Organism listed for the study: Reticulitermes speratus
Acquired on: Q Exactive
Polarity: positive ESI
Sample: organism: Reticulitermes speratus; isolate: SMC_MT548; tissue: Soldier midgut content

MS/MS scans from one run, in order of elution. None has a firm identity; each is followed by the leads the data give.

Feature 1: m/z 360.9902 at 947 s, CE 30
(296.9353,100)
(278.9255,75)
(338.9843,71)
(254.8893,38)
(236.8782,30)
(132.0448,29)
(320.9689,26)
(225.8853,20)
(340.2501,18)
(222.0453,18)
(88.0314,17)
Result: Reads as inorganic or metal-containing ion.

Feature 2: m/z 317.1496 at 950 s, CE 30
(106.0659,100) [C7H8N+]
(225.1025,95) [C14H13N2O+ loss of C3H8O3]
(150.0556,77) [C8H8NO2+]
(132.0446,63) [C8H6NO+]
(224.9279,23)
(236.9275,22)
(125.0965,18) [C8H13O+]
(294.9723,16)
(57.0342,15) [C3H5O+]
(111.1171,14) [C8H15+]
(226.1080,12)
(172.9521,12)
(107.0691,11)
(252.9205,11)
(76.0750,10) [C3H10NO+]
(129.1275,10)
(238.2941,9)
(247.0654,9)
Result: Tentative composition C17H21N2O4+. This scan alone may not settle the call.
Ranked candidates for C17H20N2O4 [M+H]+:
  Nc1ccc(Cc2ccc(NC(=O)OCC(O)CO)cc2)cc1 (in silico): 13%
  something else: 87%

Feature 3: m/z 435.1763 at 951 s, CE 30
(93.0554,100) [C3H9O3+]
(75.0448,63) [C3H7O2+]
(132.0448,41) [C8H6NO+]
(154.1233,38) [C9H16NO+]
(171.1498,28) [C9H19N2O+]
(57.0343,26) [C3H5O+]
(153.1132,13)
(311.0703,12)
(106.0659,11) [C7H8N+]
(299.1703,10)
(86.0557,10)
(203.1470,9)
(90.9773,9)
(50.9081,8)
Result: Tentative composition C21H27N2O8+. Another ion of the same compound would help confirm this.

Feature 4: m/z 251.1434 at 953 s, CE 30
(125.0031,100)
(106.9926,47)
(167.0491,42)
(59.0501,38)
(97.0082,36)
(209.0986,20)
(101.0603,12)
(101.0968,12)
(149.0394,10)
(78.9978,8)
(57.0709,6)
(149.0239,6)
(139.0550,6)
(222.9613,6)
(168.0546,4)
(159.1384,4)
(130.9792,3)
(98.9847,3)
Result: Unassigned.

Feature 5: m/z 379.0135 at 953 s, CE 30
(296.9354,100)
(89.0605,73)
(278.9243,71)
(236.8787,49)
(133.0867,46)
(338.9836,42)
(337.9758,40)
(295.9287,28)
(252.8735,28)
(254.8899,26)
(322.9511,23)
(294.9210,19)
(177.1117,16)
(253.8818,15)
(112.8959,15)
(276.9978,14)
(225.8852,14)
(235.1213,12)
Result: Reads as inorganic or metal-containing ion.

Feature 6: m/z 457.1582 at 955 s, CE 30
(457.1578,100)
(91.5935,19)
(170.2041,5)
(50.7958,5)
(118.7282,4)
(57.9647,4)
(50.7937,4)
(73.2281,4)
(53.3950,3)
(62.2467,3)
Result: The ion is C21H26N2NaO8+. Another ion of the same compound would help confirm this.

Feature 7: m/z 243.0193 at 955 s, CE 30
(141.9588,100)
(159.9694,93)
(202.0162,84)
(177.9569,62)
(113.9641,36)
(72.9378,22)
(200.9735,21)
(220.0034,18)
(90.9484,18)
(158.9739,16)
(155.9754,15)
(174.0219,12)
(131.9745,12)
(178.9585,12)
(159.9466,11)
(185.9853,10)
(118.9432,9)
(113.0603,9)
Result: Reads as inorganic or metal-containing ion.

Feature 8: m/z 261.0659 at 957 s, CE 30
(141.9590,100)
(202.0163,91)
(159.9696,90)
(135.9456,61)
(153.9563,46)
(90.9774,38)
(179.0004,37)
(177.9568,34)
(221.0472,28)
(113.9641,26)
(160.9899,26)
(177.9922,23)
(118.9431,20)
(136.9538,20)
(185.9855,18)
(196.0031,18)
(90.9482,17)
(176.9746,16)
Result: Probably not a sample metabolite as such: iron adduct ion, FeC9H19NO4+.
